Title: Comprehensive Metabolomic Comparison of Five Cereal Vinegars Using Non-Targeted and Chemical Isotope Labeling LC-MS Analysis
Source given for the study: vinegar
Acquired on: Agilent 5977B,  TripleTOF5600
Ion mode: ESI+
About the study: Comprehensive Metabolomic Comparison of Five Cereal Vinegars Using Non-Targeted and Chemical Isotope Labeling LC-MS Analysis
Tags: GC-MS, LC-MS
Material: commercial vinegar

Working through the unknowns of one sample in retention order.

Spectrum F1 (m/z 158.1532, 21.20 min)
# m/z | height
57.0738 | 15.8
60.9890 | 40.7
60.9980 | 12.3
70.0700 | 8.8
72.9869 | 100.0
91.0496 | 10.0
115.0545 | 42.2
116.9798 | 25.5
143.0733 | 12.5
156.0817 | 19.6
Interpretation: Unknown.

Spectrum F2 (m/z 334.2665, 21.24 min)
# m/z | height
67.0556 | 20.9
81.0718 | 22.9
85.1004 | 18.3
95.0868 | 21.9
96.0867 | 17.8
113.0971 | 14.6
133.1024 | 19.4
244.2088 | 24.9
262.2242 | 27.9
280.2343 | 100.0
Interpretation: Fragments with one fitting formula: 133.1024 C10H13+, 113.0971 C7H13O+, 85.1004 C6H13+.

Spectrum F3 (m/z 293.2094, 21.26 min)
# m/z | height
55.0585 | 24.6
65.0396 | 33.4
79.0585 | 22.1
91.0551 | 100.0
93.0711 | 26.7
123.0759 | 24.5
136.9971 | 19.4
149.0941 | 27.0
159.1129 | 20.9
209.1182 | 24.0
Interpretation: Ion formula probably C18H29O3+.

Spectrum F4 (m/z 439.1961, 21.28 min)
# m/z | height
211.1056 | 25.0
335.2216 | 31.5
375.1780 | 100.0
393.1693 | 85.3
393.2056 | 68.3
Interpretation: Formula candidates: C19H33N2NaO6P+ (score 0.11, explains 100%).

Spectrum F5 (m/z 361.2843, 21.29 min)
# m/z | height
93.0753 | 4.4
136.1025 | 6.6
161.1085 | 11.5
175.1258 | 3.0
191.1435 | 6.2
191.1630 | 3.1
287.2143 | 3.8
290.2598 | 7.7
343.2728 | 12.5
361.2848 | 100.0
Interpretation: Formula candidates: C22H37N2O2+ (score 0.90, explains 51%). Top candidate: [M+H]+ of C22H36N2O2. Assuming C22H37N2O2+: assigned ions: 343.2728 C22H35N2O+, 191.1435 C13H19O+, 161.1085 C10H13N2+.

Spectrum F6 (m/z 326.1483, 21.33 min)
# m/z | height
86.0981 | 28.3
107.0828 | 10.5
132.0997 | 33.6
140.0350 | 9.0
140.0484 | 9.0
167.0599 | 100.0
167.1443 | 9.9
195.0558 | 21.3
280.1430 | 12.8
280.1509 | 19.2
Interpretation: Ion C18H20N3O3+, likely [M+H]+ of C18H19N3O3; structure open. This scan alone may not settle the call.
Assigned peaks: 140.0350 C6H6NO3+; 167.0599 C11H7N2+; 195.0558 C12H7N2O+; 280.1430 C17H18N3O+ loss of CH2O2

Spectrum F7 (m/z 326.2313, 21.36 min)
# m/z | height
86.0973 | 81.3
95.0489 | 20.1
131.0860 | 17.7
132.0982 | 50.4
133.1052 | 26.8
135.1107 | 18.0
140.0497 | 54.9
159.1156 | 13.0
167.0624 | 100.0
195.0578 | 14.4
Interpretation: Ion formula probably C18H32NO4+.

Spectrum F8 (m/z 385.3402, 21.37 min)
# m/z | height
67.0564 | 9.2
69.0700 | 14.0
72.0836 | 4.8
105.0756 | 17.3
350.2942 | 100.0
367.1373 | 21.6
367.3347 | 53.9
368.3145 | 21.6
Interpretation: Mass differences fit NH3 to 368.3145. Formula candidates: C22H45N2O3+ (score 0.88, explains 65%). Top candidate: [M+H]+ of C22H44N2O3. Assuming C22H45N2O3+: main product ions: 368.3145 C22H42NO3+, 367.3347 C22H43N2O2+, 69.0700 C5H9+.

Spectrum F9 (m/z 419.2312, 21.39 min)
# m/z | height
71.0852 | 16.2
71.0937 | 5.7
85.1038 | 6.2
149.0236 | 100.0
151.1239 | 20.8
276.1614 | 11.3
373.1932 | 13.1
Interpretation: Formula candidates: C26H31N2O3+ (score 0.56, explains 74%). Top candidate: [M+H]+ of C26H30N2O3. Assuming C26H31N2O3+: assigned ions: 373.1932 C24H25N2O2+, 276.1614 C16H22NO3+, 151.1239 C9H15N2+, 149.0236 C8H5O3+, 71.0852 C5H11+.

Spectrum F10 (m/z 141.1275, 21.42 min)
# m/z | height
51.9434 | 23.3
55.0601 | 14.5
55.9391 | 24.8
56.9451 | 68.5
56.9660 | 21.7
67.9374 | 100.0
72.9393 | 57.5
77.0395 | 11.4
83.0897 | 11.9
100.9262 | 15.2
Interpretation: No annotation.

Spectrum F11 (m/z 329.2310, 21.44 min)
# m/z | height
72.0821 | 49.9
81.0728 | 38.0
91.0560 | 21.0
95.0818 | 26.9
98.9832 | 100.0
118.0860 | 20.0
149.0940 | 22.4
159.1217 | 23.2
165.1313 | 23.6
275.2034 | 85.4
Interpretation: Ion C18H33O5+, likely [M+H]+ of C18H32O5; structure open. Some main peaks are unassigned, so the spectrum may be mixed.

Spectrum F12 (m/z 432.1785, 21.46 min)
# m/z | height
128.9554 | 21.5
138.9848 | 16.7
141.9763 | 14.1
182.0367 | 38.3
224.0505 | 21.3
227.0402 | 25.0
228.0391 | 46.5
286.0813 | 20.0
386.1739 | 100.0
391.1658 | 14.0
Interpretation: Mass differences fit CH2O2 to 386.1739. Formula candidates: C18H30N3O7S+ (score 0.33, explains 86%).

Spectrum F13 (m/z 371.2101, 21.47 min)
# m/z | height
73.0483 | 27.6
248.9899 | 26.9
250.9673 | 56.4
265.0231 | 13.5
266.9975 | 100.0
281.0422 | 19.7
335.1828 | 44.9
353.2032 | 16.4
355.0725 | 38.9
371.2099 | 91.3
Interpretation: Reads as siloxane background ion.

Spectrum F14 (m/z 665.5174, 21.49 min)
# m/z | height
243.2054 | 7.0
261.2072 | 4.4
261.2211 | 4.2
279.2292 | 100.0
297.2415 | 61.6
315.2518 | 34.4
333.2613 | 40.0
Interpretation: The ion is C36H73O10+. Another ion of the same compound would help confirm this.

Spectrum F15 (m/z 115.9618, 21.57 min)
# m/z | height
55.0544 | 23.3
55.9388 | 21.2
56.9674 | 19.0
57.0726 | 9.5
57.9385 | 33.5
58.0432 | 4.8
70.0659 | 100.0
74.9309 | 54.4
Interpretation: Unassigned.

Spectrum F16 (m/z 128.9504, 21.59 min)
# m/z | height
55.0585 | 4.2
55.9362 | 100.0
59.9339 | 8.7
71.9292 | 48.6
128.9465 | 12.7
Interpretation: Reads as inorganic or metal-containing ion.

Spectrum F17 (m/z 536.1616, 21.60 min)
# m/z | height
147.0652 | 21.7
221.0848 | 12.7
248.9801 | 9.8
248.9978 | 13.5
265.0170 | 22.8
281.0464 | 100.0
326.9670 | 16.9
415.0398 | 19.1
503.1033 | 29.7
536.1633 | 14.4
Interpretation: Reads as siloxane background ion.

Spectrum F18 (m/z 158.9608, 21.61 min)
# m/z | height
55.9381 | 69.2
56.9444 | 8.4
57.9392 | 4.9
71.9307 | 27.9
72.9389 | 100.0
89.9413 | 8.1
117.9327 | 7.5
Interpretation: Reads as inorganic or metal-containing ion.

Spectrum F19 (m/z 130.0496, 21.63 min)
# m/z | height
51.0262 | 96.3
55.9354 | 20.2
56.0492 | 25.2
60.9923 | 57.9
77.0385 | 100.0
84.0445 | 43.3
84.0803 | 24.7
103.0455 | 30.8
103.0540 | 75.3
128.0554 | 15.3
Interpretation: The ion is C5H8NO3+.

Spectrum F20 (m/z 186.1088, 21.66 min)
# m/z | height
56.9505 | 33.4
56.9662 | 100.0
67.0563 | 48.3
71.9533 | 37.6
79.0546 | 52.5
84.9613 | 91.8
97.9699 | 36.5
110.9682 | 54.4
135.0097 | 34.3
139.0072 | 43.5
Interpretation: Not annotated.

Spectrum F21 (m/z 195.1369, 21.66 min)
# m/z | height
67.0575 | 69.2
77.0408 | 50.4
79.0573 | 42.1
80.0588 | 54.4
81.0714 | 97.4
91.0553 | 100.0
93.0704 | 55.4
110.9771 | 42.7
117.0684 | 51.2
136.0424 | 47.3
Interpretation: The ion is C12H19O2+. Some main peaks are unassigned, so the spectrum may be mixed.

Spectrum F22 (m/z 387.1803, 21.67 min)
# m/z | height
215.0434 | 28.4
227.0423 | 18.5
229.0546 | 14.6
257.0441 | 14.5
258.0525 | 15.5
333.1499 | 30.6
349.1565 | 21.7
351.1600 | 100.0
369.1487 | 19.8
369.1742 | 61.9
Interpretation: Mass differences fit 2 H2O to 351.1600, 3 H2O to 333.1499.

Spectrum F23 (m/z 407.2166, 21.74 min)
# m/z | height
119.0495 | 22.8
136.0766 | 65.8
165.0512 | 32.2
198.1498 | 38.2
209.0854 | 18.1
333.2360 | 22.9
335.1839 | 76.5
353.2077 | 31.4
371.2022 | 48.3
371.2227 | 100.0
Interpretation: Fragments with one fitting formula: 136.0766 C8H10NO+. Commonly read as 136.0766 (tyrosine immonium), though other structures fit.

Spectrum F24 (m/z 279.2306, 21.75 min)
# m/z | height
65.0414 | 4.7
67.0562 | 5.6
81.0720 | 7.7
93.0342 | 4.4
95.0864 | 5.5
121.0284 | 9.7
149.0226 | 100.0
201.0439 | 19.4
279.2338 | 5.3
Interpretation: The ion is C18H31O2+. This scan alone may not settle the call. Some main peaks are unassigned, so the spectrum may be mixed.

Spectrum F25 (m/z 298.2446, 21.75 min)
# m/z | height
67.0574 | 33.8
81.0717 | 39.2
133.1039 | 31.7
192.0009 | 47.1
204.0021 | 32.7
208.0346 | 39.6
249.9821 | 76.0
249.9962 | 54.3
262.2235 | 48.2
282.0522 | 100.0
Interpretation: Mass differences fit 2 H2O to 262.2235.

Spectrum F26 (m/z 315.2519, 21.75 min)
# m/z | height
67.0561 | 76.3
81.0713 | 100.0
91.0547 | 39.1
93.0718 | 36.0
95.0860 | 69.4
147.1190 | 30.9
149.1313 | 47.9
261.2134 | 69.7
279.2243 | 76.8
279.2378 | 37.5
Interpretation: Ion formula probably C18H35O4+. This scan alone may not settle the call. Some main peaks are unassigned, so the spectrum may be mixed.

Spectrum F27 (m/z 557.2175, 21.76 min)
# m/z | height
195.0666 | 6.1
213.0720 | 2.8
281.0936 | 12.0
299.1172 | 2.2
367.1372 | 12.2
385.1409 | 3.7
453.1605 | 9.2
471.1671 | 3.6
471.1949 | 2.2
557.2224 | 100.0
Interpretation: [M+Na]+ of C24H38O13; best candidate, uncertain: CC(O)CC(=O)OC(C)CC(=O)OC(C)CC(=O)OC(C)CC(=O)OC(C)CC(=O)OC(C)CC(=O)O. Another ion of the same compound would help confirm this.
Assigned peaks: 195.0666 C10H11O4+; 213.0720 C8H14NaO5+; 557.2224 C24H38NaO13+ precursor

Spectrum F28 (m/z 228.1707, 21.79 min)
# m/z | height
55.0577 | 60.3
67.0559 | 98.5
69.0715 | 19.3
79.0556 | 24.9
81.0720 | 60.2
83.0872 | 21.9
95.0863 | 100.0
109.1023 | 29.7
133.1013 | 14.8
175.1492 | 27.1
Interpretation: Fragments with one fitting formula: 133.1013 C10H13+, 109.1023 C8H13+, 95.0863 C7H11+.

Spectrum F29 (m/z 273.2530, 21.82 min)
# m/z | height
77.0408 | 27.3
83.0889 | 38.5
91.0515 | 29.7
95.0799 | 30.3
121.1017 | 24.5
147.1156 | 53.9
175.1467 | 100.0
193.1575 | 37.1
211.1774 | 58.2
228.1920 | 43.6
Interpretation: No annotation.

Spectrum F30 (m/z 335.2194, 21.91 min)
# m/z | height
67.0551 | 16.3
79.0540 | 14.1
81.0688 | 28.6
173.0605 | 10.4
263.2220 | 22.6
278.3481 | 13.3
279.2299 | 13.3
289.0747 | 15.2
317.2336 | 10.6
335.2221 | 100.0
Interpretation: Ion formula probably C20H31O4+.

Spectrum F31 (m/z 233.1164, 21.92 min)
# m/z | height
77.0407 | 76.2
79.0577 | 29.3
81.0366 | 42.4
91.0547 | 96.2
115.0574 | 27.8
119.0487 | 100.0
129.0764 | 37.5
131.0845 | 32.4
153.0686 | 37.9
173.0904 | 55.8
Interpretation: The ion is C14H17O3+. Some main peaks are unassigned, so the spectrum may be mixed.

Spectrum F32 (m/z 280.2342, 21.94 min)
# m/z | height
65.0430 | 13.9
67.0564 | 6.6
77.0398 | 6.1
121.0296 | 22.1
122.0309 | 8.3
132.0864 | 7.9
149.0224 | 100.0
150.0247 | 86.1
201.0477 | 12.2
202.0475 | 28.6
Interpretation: Ion formula probably C18H31O2+. The selected precursor is its M+1 isotope peak.

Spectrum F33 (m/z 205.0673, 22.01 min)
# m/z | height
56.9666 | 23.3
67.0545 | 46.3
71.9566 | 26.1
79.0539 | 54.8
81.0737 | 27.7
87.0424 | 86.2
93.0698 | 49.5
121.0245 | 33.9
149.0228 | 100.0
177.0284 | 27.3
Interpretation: Fragments with one fitting formula: 93.0698 C7H9+, 79.0539 C6H7+, 67.0545 C5H7+.

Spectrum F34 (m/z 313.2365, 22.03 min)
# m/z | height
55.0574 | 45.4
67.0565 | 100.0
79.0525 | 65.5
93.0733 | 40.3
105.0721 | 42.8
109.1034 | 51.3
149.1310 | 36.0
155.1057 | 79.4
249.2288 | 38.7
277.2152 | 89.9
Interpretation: The ion is C18H33O4+. Some main peaks are unassigned, so the spectrum may be mixed.
